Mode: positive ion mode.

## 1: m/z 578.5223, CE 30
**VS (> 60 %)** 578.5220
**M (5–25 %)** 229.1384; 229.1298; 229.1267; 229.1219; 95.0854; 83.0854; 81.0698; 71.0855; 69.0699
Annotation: Composition C37H69O4+; not identified further. What was isolated is the M+1 isotope of that ion. (p = 0.97).

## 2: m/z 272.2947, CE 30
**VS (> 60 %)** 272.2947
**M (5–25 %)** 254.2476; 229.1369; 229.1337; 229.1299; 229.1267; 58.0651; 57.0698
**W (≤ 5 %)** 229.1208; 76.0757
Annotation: Ion formula probably C17H38NO+. This spectrum alone may not be enough to confirm it.

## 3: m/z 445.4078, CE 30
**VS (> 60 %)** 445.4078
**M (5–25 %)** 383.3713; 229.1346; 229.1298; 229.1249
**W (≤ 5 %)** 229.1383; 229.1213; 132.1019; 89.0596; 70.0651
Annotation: Ion formula probably C26H54NO4+. What was isolated is the M+1 isotope of that ion.

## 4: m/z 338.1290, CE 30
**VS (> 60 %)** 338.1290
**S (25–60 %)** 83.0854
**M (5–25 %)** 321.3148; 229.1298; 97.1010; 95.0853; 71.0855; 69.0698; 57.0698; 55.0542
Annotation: Low-mass fragments fit 97.1010 C7H13+, 95.0853 C7H11+, 83.0854 C6H11+, 71.0855 C5H11+, 69.0698 C5H9+, 57.0698 C4H9+, 55.0542 C4H7+. Candidate ion formulas, none certain: C22H16N3O+, score 0.10.

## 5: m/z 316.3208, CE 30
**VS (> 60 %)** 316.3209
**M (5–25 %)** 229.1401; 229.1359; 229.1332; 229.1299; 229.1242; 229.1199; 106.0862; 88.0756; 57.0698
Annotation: Composition C19H42NO2+; not identified further.

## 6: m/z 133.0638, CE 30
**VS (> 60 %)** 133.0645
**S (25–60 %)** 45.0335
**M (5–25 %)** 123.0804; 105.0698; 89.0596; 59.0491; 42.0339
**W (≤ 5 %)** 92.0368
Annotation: Losses from the precursor: CO to 105.0698. Low-mass fragments fit 105.0698 C8H9+, 59.0491 C3H7O+, 45.0335 C2H5O+.

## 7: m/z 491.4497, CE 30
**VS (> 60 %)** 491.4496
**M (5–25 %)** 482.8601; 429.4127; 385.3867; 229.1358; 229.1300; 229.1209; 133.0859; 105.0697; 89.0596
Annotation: Ion formula probably C28H60NO5+. What was isolated is the M+1 isotope of that ion.

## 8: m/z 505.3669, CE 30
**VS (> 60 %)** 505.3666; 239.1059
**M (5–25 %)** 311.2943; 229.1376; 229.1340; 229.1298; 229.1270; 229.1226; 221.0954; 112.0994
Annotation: C26H53N2O5S+; most likely C26H52N2O5S as [M+H]+. No structure assigned. (p = 0.90).
Peak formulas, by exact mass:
- 505.3666 C26H53N2O5S+ (precursor)
- 311.2943 C20H39O2+
Structure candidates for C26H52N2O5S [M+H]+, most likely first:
- CCCCCCCCCCCCCCCCCC(=O)OCCN1CCN(CCS(=O)(=O)O)CC1 (in silico) 0.21
- not listed 0.79

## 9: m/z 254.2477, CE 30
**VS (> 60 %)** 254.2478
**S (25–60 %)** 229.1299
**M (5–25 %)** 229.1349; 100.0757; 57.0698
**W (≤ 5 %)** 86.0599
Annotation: Ion formula probably C16H32NO+.

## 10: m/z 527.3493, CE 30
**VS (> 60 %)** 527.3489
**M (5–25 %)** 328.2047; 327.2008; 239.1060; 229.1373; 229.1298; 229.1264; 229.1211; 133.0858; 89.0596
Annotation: C26H52N2NaO5S+; most likely C26H52N2O5S as [M+Na]+. No structure assigned. This ion alone may not settle the call. (p = 0.87).

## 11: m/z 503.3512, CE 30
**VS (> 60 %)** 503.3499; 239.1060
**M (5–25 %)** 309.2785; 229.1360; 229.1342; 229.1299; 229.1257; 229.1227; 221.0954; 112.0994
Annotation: Ion formula probably C26H51N2O5S+. (p = 0.51).
Peak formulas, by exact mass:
- 503.3499 C26H51N2O5S+ (precursor)
- 309.2785 C20H37O2+

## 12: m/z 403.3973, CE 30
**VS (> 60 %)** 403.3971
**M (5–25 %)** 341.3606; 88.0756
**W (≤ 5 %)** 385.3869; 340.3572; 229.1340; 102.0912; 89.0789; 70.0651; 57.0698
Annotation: Composition C24H52NO3+; not identified further. What was isolated is the M+1 isotope of that ion.

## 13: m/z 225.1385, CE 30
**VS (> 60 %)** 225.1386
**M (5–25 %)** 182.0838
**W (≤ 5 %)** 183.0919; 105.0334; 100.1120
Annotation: C15H17N2+; most likely C15H16N2 as [M+H]+. No structure assigned. (p = 0.90).
Peak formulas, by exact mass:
- 225.1386 C15H17N2+ (precursor)
- 183.0919 C12H11N2+
- 182.0838 C12H10N2+•
Structure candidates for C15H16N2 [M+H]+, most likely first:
- Marinoquinoline B, CC(C)Cc1nc2ccccc2c2cc[nH]c12 0.19
- 1-(2-methylpropyl)-9H-pyrido[3,4-b]indole, CC(C)Cc1nccc2c1[nH]c1ccccc12 0.05
- not listed 0.76

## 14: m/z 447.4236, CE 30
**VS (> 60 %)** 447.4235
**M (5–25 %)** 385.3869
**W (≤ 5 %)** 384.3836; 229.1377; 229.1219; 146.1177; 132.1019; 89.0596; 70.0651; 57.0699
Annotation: Composition C26H56NO4+; not identified further. What was isolated is the M+1 isotope of that ion.

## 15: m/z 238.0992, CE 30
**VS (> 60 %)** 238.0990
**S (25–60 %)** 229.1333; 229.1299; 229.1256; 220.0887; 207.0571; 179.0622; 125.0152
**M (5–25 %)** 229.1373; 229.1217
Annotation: Tentatively Ketamine, CNC1(c2ccccc2Cl)CCCCC1=O or a related isomer (C13H16ClNO, [M+H]+). (p = 0.60).
Peak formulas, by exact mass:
- 238.0990 C13H17ClNO+ (precursor)
- 220.0887 C13H15ClN+
- 207.0571 C12H12ClO+
- 179.0622 C11H12Cl+
- 125.0152 C7H6Cl+
Structure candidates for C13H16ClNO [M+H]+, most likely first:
- Ketamine, CNC1(c2ccccc2Cl)CCCCC1=O 0.47
- 2-(3-chlorophenyl)-2-(methylamino)cyclohexan-1-one, CNC1(c2cccc(Cl)c2)CCCCC1=O 0.03
- not listed 0.50

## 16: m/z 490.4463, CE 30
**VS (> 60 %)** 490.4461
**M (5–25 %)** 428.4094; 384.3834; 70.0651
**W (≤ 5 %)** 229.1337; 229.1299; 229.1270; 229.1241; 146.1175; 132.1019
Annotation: C28H60NO5+; most likely C28H59NO5 as [M+H]+. No structure assigned. (p = 0.77).
Peak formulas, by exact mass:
- 490.4461 C28H60NO5+ (precursor)
- 428.4094 C26H54NO3+
- 384.3834 C24H50NO2+
- 146.1175 C7H16NO2+
- 132.1019 C6H14NO2+
- 70.0651 C4H8N+
Structure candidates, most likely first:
- CCCCCCCCCCCCCCCCCC[N+](CCO)(CCOCCO)CCOCCO as [M]+ 0.19
- CCCCCCCCCCCCCCCCN(CCCOCCO)CCCOCCOCCO as [M+H]+ 0.14
- CCCCCCCCCCCCCCCCCCN(CCOCCO)CCOCCOCCO as [M+H]+ 0.12
- 20-[bis[2-(2-hydroxyethoxy)ethyl]amino]icosan-1-ol, OCCCCCCCCCCCCCCCCCCCCN(CCOCCO)CCOCCO as [M+H]+ 0.08
- CCCCCCCCCCCCCCCCCCN(CCO)CCOCCOCCOCCO as [M+H]+ 0.04
- not listed 0.43

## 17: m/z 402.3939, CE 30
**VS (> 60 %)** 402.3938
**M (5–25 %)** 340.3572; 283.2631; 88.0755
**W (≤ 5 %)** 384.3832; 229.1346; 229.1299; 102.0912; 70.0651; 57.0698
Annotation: Composition C24H52NO3+; not identified further. (p = 1.00).
Peak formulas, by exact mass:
- 402.3938 C24H52NO3+ (precursor)
- 384.3832 C24H50NO2+
- 340.3572 C22H46NO+
- 102.0912 C5H12NO+
- 88.0755 C4H10NO+
- 70.0651 C4H8N+
- 57.0698 C4H9+

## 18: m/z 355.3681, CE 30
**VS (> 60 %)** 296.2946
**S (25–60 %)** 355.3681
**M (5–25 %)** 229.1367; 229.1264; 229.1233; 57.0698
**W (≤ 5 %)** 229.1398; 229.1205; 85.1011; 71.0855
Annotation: Ion formula probably C22H47N2O+. (p = 0.79).
Peak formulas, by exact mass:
- 355.3681 C22H47N2O+ (precursor)
- 296.2946 C19H38NO+
- 57.0698 C4H9+
Structure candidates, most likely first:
- 3-(hexadecanoylamino)propyl-trimethylazanium, CCCCCCCCCCCCCCCC(=O)NCCC[N+](C)(C)C as [M]+ 0.30
- 2-[hexadecanoyl(methyl)amino]ethyl-trimethylazanium, CCCCCCCCCCCCCCCC(=O)N(C)CC[N+](C)(C)C as [M]+ 0.12
- N-[3-(propylamino)propyl]hexadecanamide, CCCCCCCCCCCCCCCC(=O)NCCCNCCC as [M+H]+ 0.11
- not listed 0.47

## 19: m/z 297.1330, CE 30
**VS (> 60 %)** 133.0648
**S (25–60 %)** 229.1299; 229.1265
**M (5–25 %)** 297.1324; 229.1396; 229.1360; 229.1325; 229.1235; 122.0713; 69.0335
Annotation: Low-mass fragments fit 122.0713 C6H8N3+, 69.0335 C4H5O+.

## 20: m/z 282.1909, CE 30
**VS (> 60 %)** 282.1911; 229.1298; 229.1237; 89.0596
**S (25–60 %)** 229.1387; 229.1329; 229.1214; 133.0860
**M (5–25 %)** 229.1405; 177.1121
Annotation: Ion formula probably C12H28NO6+.

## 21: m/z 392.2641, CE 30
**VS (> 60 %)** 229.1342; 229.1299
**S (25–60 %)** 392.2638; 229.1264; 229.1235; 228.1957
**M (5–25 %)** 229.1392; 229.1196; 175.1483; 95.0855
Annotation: Low-mass fragments fit 95.0855 C7H11+.

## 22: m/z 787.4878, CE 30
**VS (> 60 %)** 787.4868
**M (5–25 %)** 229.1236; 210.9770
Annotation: Ion formula probably C40H77KO10P+. This ion alone may not settle the call.

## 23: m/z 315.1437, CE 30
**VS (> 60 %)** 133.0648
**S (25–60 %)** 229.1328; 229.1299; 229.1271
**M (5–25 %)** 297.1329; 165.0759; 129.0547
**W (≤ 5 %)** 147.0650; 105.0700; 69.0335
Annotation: Ion formula probably C15H23O7+.

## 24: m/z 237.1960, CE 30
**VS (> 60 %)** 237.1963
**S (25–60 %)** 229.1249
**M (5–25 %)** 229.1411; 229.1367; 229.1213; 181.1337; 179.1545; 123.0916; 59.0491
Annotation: Losses from the precursor: C4H8 to 181.1337. Low-mass fragments fit 123.0916 C7H11N2+, 59.0491 C3H7O+.

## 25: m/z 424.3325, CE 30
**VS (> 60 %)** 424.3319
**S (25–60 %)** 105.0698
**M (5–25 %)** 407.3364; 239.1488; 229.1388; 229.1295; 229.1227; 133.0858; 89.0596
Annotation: Low-mass fragments fit 133.0858 C6H13O3+, 105.0698 C8H9+, 89.0596 C4H9O2+.

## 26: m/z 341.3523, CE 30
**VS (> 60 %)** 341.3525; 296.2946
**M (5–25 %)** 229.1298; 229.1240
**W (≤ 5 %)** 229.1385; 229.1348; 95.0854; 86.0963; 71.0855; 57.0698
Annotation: Tentatively N-[3-(dimethylamino)propyl]hexadecanamide, CCCCCCCCCCCCCCCC(=O)NCCCN(C)C or a related isomer (C21H44N2O, [M+H]+). (p = 0.66).
Peak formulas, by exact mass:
- 341.3525 C21H45N2O+ (precursor)
- 296.2946 C19H38NO+
- 71.0855 C5H11+
- 57.0698 C4H9+
Structure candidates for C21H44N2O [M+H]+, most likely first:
- N-[3-(dimethylamino)propyl]hexadecanamide, CCCCCCCCCCCCCCCC(=O)NCCCN(C)C 0.66
- not listed 0.34

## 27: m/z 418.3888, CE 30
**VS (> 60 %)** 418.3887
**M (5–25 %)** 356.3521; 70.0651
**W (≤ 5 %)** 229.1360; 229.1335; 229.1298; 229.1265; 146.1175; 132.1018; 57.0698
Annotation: [M+H]+ of C24H51NO4; probably CCCCCCCCCCCCCCCCN(CCOCCO)CCOCCO or a near isomer. (p = 0.73).
Peak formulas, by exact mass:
- 418.3887 C24H52NO4+ (precursor)
- 356.3521 C22H46NO2+
- 146.1175 C7H16NO2+
- 132.1018 C6H14NO2+
- 70.0651 C4H8N+
- 57.0698 C4H9+
Structure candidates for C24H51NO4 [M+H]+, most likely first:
- CCCCCCCCCCCCCCCCN(CCOCCO)CCOCCO 0.73
- not listed 0.27

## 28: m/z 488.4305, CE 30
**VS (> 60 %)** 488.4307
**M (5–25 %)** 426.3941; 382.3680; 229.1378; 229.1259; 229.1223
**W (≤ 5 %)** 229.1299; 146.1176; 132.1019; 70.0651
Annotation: Ion formula probably C28H58NO5+. (p = 0.62).
Peak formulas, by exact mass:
- 488.4307 C28H58NO5+ (precursor)
- 426.3941 C26H52NO3+
- 382.3680 C24H48NO2+
- 146.1176 C7H16NO2+
- 132.1019 C6H14NO2+
- 70.0651 C4H8N+

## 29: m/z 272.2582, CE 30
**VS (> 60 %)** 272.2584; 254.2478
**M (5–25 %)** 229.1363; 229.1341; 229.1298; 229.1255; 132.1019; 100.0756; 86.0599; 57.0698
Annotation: C16H34NO2+; most likely C16H33NO2 as [M+H]+. No structure assigned. (p = 0.87).
Peak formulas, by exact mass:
- 272.2584 C16H34NO2+ (precursor)
- 254.2478 C16H32NO+
- 132.1019 C6H14NO2+
- 100.0756 C5H10NO+
- 86.0599 C4H8NO+
- 57.0698 C4H9+

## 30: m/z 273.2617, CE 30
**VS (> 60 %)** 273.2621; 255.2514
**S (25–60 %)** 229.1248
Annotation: Ion formula probably C16H34NO2+. What was isolated is the M+1 isotope of that ion.

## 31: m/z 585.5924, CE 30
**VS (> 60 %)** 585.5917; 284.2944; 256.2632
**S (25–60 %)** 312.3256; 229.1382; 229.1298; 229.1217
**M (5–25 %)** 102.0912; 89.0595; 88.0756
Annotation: Low-mass fragments fit 102.0912 C5H12NO+, 89.0595 C4H9O2+, 88.0756 C4H10NO+.

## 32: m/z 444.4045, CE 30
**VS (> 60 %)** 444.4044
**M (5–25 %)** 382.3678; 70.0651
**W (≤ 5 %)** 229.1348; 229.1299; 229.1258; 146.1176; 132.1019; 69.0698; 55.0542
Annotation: Ion formula probably C26H54NO4+. (p = 0.81).
Peak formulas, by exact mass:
- 444.4044 C26H54NO4+ (precursor)
- 382.3678 C24H48NO2+
- 146.1176 C7H16NO2+
- 132.1019 C6H14NO2+
- 70.0651 C4H8N+
- 69.0698 C5H9+
- 55.0542 C4H7+
Structure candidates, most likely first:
- CCCCCCCCC=CCCCCCCCCN(CCOCCO)CCOCCO as [M+H]+ 0.35
- CCCCCCCCC=CCCCCCCCC[N+](CCO)(CCO)CCOCCO as [M]+ (in silico) 0.03
- not listed 0.62

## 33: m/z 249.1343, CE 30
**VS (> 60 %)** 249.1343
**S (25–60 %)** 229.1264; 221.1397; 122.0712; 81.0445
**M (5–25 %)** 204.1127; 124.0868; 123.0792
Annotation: C12H17N4O2+; most likely C12H16N4O2 as [M+H]+. No structure assigned. (p = 0.80).
Peak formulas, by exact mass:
- 249.1343 C12H17N4O2+ (precursor)
- 204.1127 C11H14N3O+
- 124.0868 C6H10N3+
- 123.0792 C6H9N3+•
- 122.0712 C6H8N3+
- 81.0445 C4H5N2+
Structure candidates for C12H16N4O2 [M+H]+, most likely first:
- CC(=CC=CO)N(C=O)Cc1cnc(C)nc1N (in silico) 0.13
- not listed 0.87

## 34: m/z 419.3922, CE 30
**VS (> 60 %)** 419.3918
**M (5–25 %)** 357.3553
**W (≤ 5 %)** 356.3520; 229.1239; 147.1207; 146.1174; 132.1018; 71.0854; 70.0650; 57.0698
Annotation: Ion formula probably C24H52NO4+. What was isolated is the M+1 isotope of that ion.
